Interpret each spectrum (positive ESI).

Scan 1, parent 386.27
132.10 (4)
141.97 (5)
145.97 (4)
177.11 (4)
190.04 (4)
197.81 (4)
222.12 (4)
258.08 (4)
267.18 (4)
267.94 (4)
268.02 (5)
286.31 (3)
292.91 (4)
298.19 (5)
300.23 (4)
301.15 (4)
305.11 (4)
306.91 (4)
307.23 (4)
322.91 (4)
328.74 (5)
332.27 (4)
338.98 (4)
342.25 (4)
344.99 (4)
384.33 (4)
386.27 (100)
Best ion formula, uncertain: C22H37NNaO3+. Another ion of the same compound would help confirm this. RT = 7.2 min

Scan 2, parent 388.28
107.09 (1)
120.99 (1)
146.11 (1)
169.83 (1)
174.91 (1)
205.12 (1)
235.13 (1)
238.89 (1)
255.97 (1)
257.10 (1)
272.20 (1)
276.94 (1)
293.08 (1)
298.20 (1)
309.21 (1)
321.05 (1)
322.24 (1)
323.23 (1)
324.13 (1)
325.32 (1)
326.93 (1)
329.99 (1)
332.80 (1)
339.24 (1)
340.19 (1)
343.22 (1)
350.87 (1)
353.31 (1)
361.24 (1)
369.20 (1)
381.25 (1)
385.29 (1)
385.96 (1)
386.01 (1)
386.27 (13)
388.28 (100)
Best ion formula, uncertain: C22H39NNaO3+. Another ion of the same compound would help confirm this. RT = 7.2 min

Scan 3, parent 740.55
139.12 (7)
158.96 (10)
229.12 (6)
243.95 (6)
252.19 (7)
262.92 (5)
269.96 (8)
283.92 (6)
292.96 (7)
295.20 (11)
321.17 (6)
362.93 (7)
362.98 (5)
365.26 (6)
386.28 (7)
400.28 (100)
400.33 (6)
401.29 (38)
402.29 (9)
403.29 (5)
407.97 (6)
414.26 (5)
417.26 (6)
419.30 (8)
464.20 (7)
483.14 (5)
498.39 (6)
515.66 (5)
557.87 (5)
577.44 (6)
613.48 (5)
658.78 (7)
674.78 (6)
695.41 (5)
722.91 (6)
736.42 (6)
Best ion formula, uncertain: C38H79NO10P+. RT = 7.8 min

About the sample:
Species: Cyanobacteria
Mass spectrometer: maXis
Preparation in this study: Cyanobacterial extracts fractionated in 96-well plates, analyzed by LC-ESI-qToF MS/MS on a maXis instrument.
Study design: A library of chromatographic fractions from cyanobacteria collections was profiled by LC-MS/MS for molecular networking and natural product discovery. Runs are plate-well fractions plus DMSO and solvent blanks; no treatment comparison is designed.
Sample: method: LC-ESI-qToF MS/MS, maXis
Dataset: Cyanobacteria
MassIVE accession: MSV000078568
